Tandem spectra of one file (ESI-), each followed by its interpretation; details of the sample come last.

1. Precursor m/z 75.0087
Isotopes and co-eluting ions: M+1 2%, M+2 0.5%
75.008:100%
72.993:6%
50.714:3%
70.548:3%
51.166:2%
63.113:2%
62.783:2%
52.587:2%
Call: The ion is C2H3O3-. A better scan would help confirm this. Elutes at 11.2 min. CE 35.

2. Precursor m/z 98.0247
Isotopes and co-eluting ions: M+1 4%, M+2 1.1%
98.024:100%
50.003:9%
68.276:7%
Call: The ion is C4H4NO2-. A better scan would help confirm this. Estimated probability 0.90. Elutes at 11.2 min. CE 35.
Chance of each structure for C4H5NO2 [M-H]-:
- Succinimide, O=C1CCC(=O)N1: 30%
- methyl cyanoacetate, COC(=O)CC#N: 3%
- none of these: 67%

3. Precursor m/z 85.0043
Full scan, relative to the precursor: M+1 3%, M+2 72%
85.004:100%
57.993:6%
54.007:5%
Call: Ion C2HN2O2-, likely [M-H]- of C2H2N2O2; structure open. A better scan would help confirm this. Estimated probability 0.86. Elutes at 11.2 min. CE 35.

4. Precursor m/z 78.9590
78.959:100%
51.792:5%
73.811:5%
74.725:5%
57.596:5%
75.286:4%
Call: Best ion formula, uncertain: CClO2-. A better scan would help confirm this. Elutes at 11.2 min. CE 35.

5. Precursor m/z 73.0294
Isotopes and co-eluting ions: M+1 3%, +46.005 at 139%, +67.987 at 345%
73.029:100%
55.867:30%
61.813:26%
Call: The ion is C3H5O2-. May be an in-source fragment. Elutes at 11.3 min. CE 35.

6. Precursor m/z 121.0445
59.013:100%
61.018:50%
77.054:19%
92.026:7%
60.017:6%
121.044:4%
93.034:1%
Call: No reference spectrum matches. No formula scored well. The spectrum may be mixed. Elutes at 11.3 min. CE 35.

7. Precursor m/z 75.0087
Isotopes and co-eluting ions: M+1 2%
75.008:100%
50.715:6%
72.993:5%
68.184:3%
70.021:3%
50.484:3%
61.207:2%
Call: Best ion formula, uncertain: C2H3O3-. Elutes at 11.3 min. CE 35.

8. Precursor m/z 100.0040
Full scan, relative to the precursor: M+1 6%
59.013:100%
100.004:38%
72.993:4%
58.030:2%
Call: The ion is C3H2NO3-. Much of the strong signal is not assigned to this ion. Elutes at 11.3 min. CE 35.

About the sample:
Sample origin: Homo sapiens
Instrument: Thermo Orbitrap Fusion Lumos Tribrid
Study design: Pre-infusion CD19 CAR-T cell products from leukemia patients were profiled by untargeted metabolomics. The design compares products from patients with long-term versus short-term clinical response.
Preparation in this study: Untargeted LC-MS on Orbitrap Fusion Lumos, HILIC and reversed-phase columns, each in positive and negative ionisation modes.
Run details: material: pre-infusion CD19 CAR-T cells; clinical group: leukemia; method: HILIC negative mode; sample source: CAR-T cells
Dataset: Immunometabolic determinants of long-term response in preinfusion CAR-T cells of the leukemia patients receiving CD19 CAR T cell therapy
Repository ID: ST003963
